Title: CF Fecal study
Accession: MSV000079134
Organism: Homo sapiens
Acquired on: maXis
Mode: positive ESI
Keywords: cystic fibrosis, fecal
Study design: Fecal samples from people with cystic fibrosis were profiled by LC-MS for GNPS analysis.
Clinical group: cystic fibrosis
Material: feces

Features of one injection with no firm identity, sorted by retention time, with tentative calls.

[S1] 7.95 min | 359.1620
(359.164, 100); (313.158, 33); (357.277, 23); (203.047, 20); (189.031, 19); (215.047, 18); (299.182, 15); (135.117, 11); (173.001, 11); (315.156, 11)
Low-mass fragments fit 135.117 C10H15+. Formula: undetermined. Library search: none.

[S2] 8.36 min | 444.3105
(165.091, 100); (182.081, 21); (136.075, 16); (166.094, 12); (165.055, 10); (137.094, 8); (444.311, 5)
A weak lead: FA 18:2 amide of tyrosine, C27H41NO4, [M+H]+. Confidence 0.59.
Fragment ions: m/z 136.075 C8H10NO+; m/z 165.055 C9H9O3+; m/z 165.091 C10H13O2+; m/z 182.081 C9H12NO3+; m/z 444.311 C27H42NO4+ precursor

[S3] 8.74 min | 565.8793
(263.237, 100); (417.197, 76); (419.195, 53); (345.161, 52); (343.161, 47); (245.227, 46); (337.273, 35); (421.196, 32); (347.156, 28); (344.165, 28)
Formula: undetermined. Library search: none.

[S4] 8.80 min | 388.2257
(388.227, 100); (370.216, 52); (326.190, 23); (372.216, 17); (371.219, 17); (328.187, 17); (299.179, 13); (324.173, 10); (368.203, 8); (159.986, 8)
Mass differences fit H2O to 370.216. Formula: undetermined. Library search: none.

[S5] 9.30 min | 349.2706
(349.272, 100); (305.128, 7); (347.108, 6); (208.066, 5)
Tentative composition C20H38NaO3+. Another ion of the same compound would help confirm this.

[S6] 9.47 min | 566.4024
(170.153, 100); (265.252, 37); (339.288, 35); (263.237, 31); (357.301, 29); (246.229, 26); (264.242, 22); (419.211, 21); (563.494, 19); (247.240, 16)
Formula: undetermined. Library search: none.

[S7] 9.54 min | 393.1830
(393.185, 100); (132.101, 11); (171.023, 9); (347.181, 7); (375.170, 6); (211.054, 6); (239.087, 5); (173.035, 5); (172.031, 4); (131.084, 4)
Formula: undetermined. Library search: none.

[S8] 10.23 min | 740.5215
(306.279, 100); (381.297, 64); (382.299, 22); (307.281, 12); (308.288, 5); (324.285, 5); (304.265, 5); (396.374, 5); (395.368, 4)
Ion C41H75NO8P+, likely [M+H]+ of C41H74NO8P; structure open. Likely class: Glycerophospholipids. Confidence 0.78.
Chance of each structure for C41H74NO8P [M+H]+: LNAPE 18:2/N-18:2, CCCCCC=CCC=CCCCCCCCC(=O)NCCOP(=O)(O)OCC(O)COC(=O)CCCCCCCC=CCC=CCCCCC 30%; other 70%
Fragment ions: m/z 306.279 C20H36NO+; m/z 381.297 C23H41O4+; m/z 395.368 C29H47+

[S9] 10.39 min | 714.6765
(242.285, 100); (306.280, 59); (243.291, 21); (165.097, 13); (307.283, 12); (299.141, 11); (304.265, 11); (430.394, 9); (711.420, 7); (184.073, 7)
Tentative formulas, best first: C47H88NO3+ (51% of fragment height). If right, neutral C47H84O3, [M+NH4]+. Under C47H88NO3+: main product ions: 306.280 C20H36NO+, 304.265 C20H34NO+, 242.285 C16H36N+. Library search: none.

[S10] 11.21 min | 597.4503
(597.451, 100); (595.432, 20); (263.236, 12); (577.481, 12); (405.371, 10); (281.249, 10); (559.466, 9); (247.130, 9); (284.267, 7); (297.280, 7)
Tentative composition C36H62NaO5+. Another ion of the same compound would help confirm this.

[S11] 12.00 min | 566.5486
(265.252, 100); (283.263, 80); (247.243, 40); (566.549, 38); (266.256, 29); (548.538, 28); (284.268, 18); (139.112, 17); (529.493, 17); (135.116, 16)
Ion C36H72NO3+, likely [M+H]+ of C36H71NO3; structure open. This scan alone may not settle the call. Confidence 0.87.
Fragment ions: m/z 135.116 C10H15+; m/z 139.112 C9H15O+; m/z 247.243 C18H31+; m/z 265.252 C18H33O+; m/z 283.263 C18H35O2+; m/z 548.538 C36H70NO2+ (loss of H2O); m/z 566.549 C36H72NO3+ precursor

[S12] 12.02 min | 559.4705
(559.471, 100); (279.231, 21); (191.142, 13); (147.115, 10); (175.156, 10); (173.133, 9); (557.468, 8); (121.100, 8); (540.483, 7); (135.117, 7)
Tentative composition C36H63O4+.

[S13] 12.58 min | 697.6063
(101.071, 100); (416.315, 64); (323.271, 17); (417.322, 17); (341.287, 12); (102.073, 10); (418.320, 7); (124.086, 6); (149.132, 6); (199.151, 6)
Low-mass fragments fit 149.132 C11H17+, 101.071 C4H9N2O+. Tentative formulas, best first: C41H81N2O6+ (59% of fragment height). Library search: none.
